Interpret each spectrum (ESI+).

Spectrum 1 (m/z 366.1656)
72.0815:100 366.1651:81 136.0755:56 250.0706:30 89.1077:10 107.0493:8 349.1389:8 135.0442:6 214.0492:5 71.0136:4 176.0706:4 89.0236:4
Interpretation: [M+H]+ of C17H23N3O6; best candidate, uncertain: Cathestatin B, NCCCCNC(=O)C(Cc1ccc(O)cc1)NC(=O)C1OC1C(=O)O. Likely class: Carboxylic acids and derivatives. (p = 0.53). Eluted at 0.6 min.
Peaks: 71.0136: C3H3O2+; 72.0815: C4H10N+; 89.1077: C4H13N2+; 107.0493: C7H7O+; 135.0442: C8H7O2+; 136.0755: C8H10NO+; 250.0706: C12H12NO5+; 349.1389: C17H21N2O6+ loss of NH3; 366.1651: C17H24N3O6+ precursor
Chance of each structure for C17H23N3O6 [M+H]+: Cathestatin B, NCCCCNC(=O)C(Cc1ccc(O)cc1)NC(=O)C1OC1C(=O)O, p=53%; other, p=47%

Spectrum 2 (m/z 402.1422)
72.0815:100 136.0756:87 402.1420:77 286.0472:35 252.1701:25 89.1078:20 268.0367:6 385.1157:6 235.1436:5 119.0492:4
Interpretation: Best ion formula, uncertain: C18H25KN3O5+. (p = 0.51). Eluted at 0.6 min.
Peaks: 72.0815: C4H10N+; 89.1078: C4H13N2+; 136.0756: C8H10NO+; 235.1436: C13H19N2O2+; 252.1701: C13H22N3O2+; 268.0367: C13H11KNO3+; 286.0472: C13H13KNO4+; 385.1157: C18H22KN2O5+ loss of NH3; 402.1420: C18H25KN3O5+ precursor

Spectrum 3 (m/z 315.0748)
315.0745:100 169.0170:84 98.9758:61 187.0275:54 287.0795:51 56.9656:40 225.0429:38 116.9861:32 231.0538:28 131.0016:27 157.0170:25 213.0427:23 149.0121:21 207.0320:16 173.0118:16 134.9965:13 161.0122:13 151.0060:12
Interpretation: Probably not a sample metabolite as such: calcium adduct ion, CaC13H18NO4Na+. (p = 0.67). Eluted at 0.6 min.

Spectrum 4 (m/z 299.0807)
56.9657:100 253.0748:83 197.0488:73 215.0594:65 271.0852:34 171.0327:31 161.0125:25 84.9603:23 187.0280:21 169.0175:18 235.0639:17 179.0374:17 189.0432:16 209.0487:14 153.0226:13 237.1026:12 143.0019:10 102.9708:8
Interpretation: Probably not a sample metabolite as such: calcium adduct ion, CaC13H18NO3Na+. (p = 0.61). Eluted at 0.8 min.

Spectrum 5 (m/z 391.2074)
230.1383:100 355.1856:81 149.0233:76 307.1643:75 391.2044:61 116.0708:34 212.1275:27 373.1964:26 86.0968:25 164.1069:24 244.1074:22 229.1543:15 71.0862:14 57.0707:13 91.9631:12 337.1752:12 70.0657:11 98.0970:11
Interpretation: Neutral losses: H2O to 373.1964, 2 H2O to 355.1856, 3 H2O to 337.1752, C6H10O5 to 229.1543. By mass alone: 116.0708 C5H10NO2+, 98.0970 C6H12N+, 86.0968 C5H12N+, 71.0862 C5H11+, 70.0657 C4H8N+, 57.0707 C4H9+. Often a marker: 86.0968 (leucine or isoleucine immonium); isomers are possible. Formula: undetermined. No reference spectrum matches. Eluted at 0.9 min.

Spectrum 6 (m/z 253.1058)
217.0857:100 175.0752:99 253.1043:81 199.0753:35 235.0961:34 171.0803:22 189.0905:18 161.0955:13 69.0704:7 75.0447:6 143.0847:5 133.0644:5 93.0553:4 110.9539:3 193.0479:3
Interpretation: Neutral losses: H2O to 235.0961, 2 H2O to 217.0857, 3 H2O to 199.0753, CH2O2 + H2O to 189.0905. Ranked ion formulas (unconfirmed): C13H17O5+, score 0.85. Top candidate: [M+H]+ of C13H16O5. Assuming C13H17O5+: peaks explained: 235.0961 C13H15O4+, 217.0857 C13H13O3+, 199.0753 C13H11O2+, 189.0905 C12H13O2+, 175.0752 C11H11O2+, 171.0803 C12H11O+, 133.0644 C9H9O+, 75.0447 C3H7O2+, 69.0704 C5H9+. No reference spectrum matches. Eluted at 0.9 min.

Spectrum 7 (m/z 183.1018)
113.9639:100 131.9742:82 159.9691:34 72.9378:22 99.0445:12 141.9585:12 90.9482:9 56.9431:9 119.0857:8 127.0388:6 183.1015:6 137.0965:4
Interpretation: Reads as inorganic or metal-containing ion. (p = 0.80). Eluted at 1.1 min.

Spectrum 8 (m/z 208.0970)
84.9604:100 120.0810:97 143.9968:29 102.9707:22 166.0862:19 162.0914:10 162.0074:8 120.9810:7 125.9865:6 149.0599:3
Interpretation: N-acetylphenylalanine, CC(=O)NC(Cc1ccccc1)C(=O)O; C11H13NO3, [M+H]+. No standard was run. Some main peaks are unassigned, so the spectrum may be mixed. Eluted at 1.4 min.

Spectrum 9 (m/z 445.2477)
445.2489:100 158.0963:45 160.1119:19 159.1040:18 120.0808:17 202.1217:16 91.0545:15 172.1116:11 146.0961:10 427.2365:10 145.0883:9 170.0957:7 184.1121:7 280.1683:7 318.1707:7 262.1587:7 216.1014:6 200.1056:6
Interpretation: Likely formula C28H32N2O3 ([M+H]+, ion C28H33N2O3+). (p = 0.75). Eluted at 2.4 min.
Peaks: 91.0545: C7H7+; 120.0808: C8H10N+; 145.0883: C10H11N+•; 146.0961: C10H12N+; 158.0963: C11H12N+; 159.1040: C11H13N+•; 160.1119: C11H14N+; 172.1116: C12H14N+; 184.1121: C13H14N+; 216.1014: C13H14NO2+; 262.1587: C19H20N+; 445.2489: C28H33N2O3+ precursor

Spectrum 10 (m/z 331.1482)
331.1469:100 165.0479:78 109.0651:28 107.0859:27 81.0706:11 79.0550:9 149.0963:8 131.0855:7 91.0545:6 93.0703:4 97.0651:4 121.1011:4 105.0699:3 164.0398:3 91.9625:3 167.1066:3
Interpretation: Best ion formula, uncertain: C18H23N2O2S+. (p = 0.65). Eluted at 2.4 min.
Peaks: 79.0550: C6H7+; 81.0706: C6H9+; 91.0545: C7H7+; 93.0703: C7H9+; 97.0651: C6H9O+; 105.0699: C8H9+; 107.0859: C8H11+; 109.0651: C7H9O+; 121.1011: C9H13+; 131.0855: C10H11+; 149.0963: C10H13O+; 165.0479: C8H9N2S+; 331.1469: C18H23N2O2S+ precursor

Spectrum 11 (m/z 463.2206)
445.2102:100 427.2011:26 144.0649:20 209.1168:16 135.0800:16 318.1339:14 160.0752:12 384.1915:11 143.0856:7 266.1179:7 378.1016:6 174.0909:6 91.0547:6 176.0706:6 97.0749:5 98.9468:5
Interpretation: Likely formula C27H30N2O5 ([M+H]+, ion C27H31N2O5+). Eluted at 2.6 min.

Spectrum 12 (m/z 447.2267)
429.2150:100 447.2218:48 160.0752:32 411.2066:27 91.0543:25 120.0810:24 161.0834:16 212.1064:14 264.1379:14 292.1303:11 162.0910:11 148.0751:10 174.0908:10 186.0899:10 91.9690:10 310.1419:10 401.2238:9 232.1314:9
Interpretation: Likely formula C27H30N2O4 ([M+H]+, ion C27H31N2O4+). (p = 0.73). Eluted at 2.6 min.
Peaks: 91.0543: C7H7+; 120.0810: C8H10N+; 148.0751: C9H10NO+; 160.0752: C10H10NO+; 161.0834: C10H11NO+•; 162.0910: C10H12NO+; 174.0908: C11H12NO+; 212.1064: C14H14NO+; 264.1379: C18H18NO+; 401.2238: C26H29N2O2+ loss of CH2O2; 411.2066: C27H27N2O2+ loss of 2 H2O

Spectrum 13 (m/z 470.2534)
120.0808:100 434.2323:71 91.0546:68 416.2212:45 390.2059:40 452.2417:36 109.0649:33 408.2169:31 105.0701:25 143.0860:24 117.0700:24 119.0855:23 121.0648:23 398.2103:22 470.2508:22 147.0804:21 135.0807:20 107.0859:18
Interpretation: Likely formula C27H35NO6 ([M+H]+, ion C27H36NO6+). (p = 0.86). Eluted at 2.7 min.
Peaks: 91.0546: C7H7+; 105.0701: C8H9+; 107.0859: C8H11+; 109.0649: C7H9O+; 117.0700: C9H9+; 119.0855: C9H11+; 120.0808: C8H10N+; 121.0648: C8H9O+; 135.0807: C9H11O+; 143.0860: C11H11+; 147.0804: C10H11O+; 390.2059: C25H28NO3+ loss of C2H8O3; 408.2169: C25H30NO4+ loss of C2H6O2; 434.2323: C27H32NO4+ loss of 2 H2O; 452.2417: C27H34NO5+ loss of H2O; 470.2508: C27H36NO6+ precursor
Chance of each structure for C27H35NO6 [M+H]+: CC(CC=CC1C2OC2(C)C(C)C2C(Cc3ccccc3)NC(=O)C12O)C(=O)C(C)(O)CC=O (in silico), p=12%; other, p=88%

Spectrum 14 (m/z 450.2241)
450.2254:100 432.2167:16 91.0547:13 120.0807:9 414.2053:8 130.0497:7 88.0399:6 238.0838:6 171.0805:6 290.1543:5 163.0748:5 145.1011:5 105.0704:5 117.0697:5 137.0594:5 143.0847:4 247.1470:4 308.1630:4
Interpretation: Neutral losses: H2O to 432.2167, 2 H2O to 414.2053, C8H13NO5 to 247.1470. Ranked ion formulas (unconfirmed): C22H32N3O7+, score 0.72. Top candidate: [M+H]+ of C22H31N3O7. Assuming C22H32N3O7+: assigned ions: 432.2167 C22H30N3O6+, 414.2053 C22H28N3O5+, 290.1543 C20H20NO+, 238.0838 C10H12N3O4+, 171.0805 C12H11O+, 145.1011 C11H13+, 137.0594 C8H9O2+, 130.0497 C5H8NO3+, 120.0807 C8H10N+, 117.0697 C9H9+, 105.0704 C8H9+, 91.0547 C7H7+, 88.0399 C3H6NO2+. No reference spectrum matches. Eluted at 2.8 min.

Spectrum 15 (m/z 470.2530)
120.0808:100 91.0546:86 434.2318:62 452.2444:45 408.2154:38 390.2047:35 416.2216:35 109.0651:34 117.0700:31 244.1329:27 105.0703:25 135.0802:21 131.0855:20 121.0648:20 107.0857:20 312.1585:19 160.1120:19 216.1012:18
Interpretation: Likely formula C27H35NO6 ([M+H]+, ion C27H36NO6+). (p = 0.86). Eluted at 2.8 min.
Peaks: 91.0546: C7H7+; 105.0703: C8H9+; 107.0857: C8H11+; 109.0651: C7H9O+; 117.0700: C9H9+; 120.0808: C8H10N+; 121.0648: C8H9O+; 131.0855: C10H11+; 135.0802: C9H11O+; 160.1120: C11H14N+; 216.1012: C13H14NO2+; 244.1329: C15H18NO2+; 390.2047: C22H30O6+•; 416.2216: C27H30NO3+ loss of 3 H2O; 434.2318: C27H32NO4+ loss of 2 H2O; 452.2444: C27H34NO5+ loss of H2O
Chance of each structure for C27H35NO6 [M+H]+: CC(CC=CC1C2OC2(C)C(C)C2C(Cc3ccccc3)NC(=O)C12O)C(=O)C(C)(O)CC=O (in silico), p=12%; other, p=88%

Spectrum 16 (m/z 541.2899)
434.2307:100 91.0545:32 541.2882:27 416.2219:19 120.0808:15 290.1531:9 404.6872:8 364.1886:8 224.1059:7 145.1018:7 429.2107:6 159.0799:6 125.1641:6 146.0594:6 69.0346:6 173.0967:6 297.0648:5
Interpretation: Likely formula C30H37NO7 ([M+NH4]+, ion C30H41N2O7+). (p = 0.82). Eluted at 3.0 min.
Peaks: 69.0346: C4H5O+; 91.0545: C7H7+; 120.0808: C8H10N+; 145.1018: C11H13+; 159.0799: C11H11O+; 173.0967: C12H13O+; 290.1531: C20H20NO+; 416.2219: C27H30NO3+; 434.2307: C24H34O7+•; 541.2882: C30H41N2O7+ precursor

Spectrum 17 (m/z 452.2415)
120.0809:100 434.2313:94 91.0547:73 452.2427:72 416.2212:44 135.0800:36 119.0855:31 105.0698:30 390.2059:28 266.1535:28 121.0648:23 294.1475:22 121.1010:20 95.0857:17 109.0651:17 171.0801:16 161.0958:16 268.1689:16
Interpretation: Best ion formula, uncertain: C27H34NO5+. This ion alone may not settle the call. (p = 0.81). Eluted at 3.0 min.
Peaks: 91.0547: C7H7+; 95.0857: C7H11+; 105.0698: C8H9+; 109.0651: C7H9O+; 119.0855: C9H11+; 120.0809: C8H10N+; 121.0648: C8H9O+; 121.1010: C9H13+; 135.0800: C9H11O+; 161.0958: C11H13O+; 171.0801: C12H11O+; 266.1535: C18H20NO+; 268.1689: C18H22NO+; 294.1475: C16H22O5+•; 390.2059: C25H28NO3+ loss of C2H6O2; 416.2212: C27H30NO3+ loss of 2 H2O; 434.2313: C27H32NO4+ loss of H2O; 452.2427: C27H34NO5+ precursor

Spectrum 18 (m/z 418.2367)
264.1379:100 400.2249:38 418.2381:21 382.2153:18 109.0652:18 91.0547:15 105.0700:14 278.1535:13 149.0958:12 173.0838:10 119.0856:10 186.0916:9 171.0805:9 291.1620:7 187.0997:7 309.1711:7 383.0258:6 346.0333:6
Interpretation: Best ion formula, uncertain: C27H32NO3+. (p = 0.88). Eluted at 3.0 min.
Peaks: 91.0547: C7H7+; 105.0700: C8H9+; 109.0652: C7H9O+; 119.0856: C9H11+; 149.0958: C10H13O+; 171.0805: C12H11O+; 173.0838: C11H11NO+•; 186.0916: C12H12NO+; 264.1379: C18H18NO+; 278.1535: C19H20NO+; 382.2153: C27H28NO+ loss of 2 H2O; 418.2381: C27H32NO3+ precursor

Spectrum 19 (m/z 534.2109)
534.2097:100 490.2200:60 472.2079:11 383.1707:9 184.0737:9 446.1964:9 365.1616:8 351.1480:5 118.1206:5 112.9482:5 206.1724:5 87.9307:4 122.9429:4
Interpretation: Likely formula C28H33NO8 ([M+Na]+, ion C28H33NNaO8+). (p = 0.88). Eluted at 3.0 min.
Peaks: 184.0737: C10H11NNaO+; 365.1616: C19H25O7+; 490.2200: C27H33NNaO6+ loss of CO2; 534.2097: C28H33NNaO8+ precursor
Chance of each structure for C28H33NO8 [M+Na]+: Scoparasin C, CC1CC=CC2C3OC3(C)C(C)C3C(Cc4ccc(O)cc4)NC(=O)C23OC(=O)OC=CC(C)(O)C1=O, p=19%; other, p=81%

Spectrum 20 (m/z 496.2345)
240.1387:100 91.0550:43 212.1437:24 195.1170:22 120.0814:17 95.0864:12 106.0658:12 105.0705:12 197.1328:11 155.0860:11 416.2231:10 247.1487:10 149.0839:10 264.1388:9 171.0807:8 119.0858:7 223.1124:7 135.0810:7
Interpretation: Likely Cytochalasine, CC1CC=CC2C3OC3(C)C(C)C3C(Cc4ccccc4)NC(=O)C23OC(=O)OC=CC(C)(O)C1=O or a close isomer (C28H33NO7, [M+H]+). (p = 0.83). Eluted at 3.2 min.
Peaks: 91.0550: C7H7+; 95.0864: C7H11+; 105.0705: C8H9+; 106.0658: C7H8N+; 119.0858: C9H11+; 120.0814: C8H10N+; 135.0810: C9H11O+; 155.0860: C12H11+; 171.0807: C12H11O+; 195.1170: C15H15+; 197.1328: C15H17+; 212.1437: C15H18N+; 223.1124: C16H15O+; 240.1387: C16H18NO+; 247.1487: C19H19+; 264.1388: C18H18NO+; 416.2231: C27H30NO3+ loss of CH4O4
Chance of each structure for C28H33NO7 [M+H]+: CC1=C(C)C2C(Cc3ccccc3)NC(=O)C23OC(=O)OC=CC(C)(O)C(=O)C(C)CC=CC3C1O, p=22%; Cytochalasine, CC1CC=CC2C3OC3(C)C(C)C3C(Cc4ccccc4)NC(=O)C23OC(=O)OC=CC(C)(O)C1=O, p=13%; other, p=65%

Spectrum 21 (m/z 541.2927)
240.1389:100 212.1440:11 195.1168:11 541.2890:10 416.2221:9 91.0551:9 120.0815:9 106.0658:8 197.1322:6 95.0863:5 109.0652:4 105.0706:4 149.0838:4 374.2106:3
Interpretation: Best ion formula, uncertain: C30H41N2O7+. (p = 0.54). Eluted at 3.2 min.
Peaks: 91.0551: C7H7+; 95.0863: C7H11+; 106.0658: C7H8N+; 109.0652: C7H9O+; 120.0815: C8H10N+; 195.1168: C15H15+; 197.1322: C15H17+; 212.1440: C15H18N+; 240.1389: C16H18NO+; 416.2221: C27H30NO3+; 541.2890: C30H41N2O7+ precursor
Chance of each structure for C30H37NO7 [M+NH4]+: 19,20-Epoxycytochalasin Q, CC(=O)OC1C2OC2C(C)(O)C(=O)C(C)CC=CC2C3OC3(C)C(C)C3C(Cc4ccccc4)NC(=O)C213, p=7%; 19,20-Epoxycytochalasin D, C=C1C(C)C2C(Cc3ccccc3)NC(=O)C23C(C=CCC(C)C(=O)C(C)(O)C2OC2C3OC(C)=O)C1O, p=4%; other, p=89%

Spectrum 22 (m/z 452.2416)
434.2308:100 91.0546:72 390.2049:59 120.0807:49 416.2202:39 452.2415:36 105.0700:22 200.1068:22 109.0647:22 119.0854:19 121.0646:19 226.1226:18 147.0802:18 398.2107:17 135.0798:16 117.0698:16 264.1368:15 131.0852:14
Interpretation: The ion is C27H34NO5+. (p = 1.00). Eluted at 3.3 min.
Peaks: 91.0546: C7H7+; 105.0700: C8H9+; 109.0647: C7H9O+; 117.0698: C9H9+; 119.0854: C9H11+; 120.0807: C8H10N+; 121.0646: C8H9O+; 131.0852: C10H11+; 147.0802: C10H11O+; 200.1068: C13H14NO+; 226.1226: C15H16NO+; 264.1368: C15H20O4+•; 452.2415: C27H34NO5+ precursor

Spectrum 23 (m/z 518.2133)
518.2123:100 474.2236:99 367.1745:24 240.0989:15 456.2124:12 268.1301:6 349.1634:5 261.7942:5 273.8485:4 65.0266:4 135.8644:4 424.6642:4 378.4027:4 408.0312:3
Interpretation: Neutral losses: CO2 to 474.2236. Ranked ion formulas (unconfirmed): C28H33NNaO7+, score 0.13. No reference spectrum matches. Eluted at 3.3 min.

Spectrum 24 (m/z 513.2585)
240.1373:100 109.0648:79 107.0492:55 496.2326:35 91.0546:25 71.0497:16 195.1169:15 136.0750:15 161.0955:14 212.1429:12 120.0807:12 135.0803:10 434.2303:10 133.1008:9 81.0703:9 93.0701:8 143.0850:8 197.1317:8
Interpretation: Likely formula C28H33NO7 ([M+NH4]+, ion C28H37N2O7+). (p = 0.86). Eluted at 3.3 min.
Peaks: 71.0497: C4H7O+; 81.0703: C6H9+; 91.0546: C7H7+; 93.0701: C7H9+; 107.0492: C7H7O+; 109.0648: C7H9O+; 120.0807: C8H10N+; 133.1008: C10H13+; 135.0803: C9H11O+; 143.0850: C11H11+; 195.1169: C15H15+; 212.1429: C15H18N+; 240.1373: C13H20O4+•; 496.2326: C28H34NO7+ loss of NH3
Chance of each structure: Cytochalasine, CC1CC=CC2C3OC3(C)C(C)C3C(Cc4ccccc4)NC(=O)C23OC(=O)OC=CC(C)(O)C1=O as [M+NH4]+, p=30%; CC1CC=CC2C(N)C(C)(O)C(C)C3C(Cc4ccccc4)NC(=O)C23OC(=O)OC=CC(C)(O)C1=O as [M+H]+, p=4%; C=C1C(C)C2C(Cc3ccccc3)NC(=O)C23OC(=O)OC=CC(C)(O)C(=O)C(C)CC=CC3C1O as [M+NH4]+, p=4%; other, p=62%

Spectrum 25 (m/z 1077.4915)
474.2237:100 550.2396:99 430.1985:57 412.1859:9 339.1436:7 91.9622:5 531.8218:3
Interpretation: Likely formula C29H37NO8 ([2M+Na]+, ion C58H74N2NaO16+). Likely class: Isoindoles and derivatives. This ion alone may not settle the call. (p = 0.89). Eluted at 3.3 min.
Peaks: 430.1985: C25H29NNaO4+

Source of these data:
Source: Solanum tuberosum
MS platform: Orbitrap
Run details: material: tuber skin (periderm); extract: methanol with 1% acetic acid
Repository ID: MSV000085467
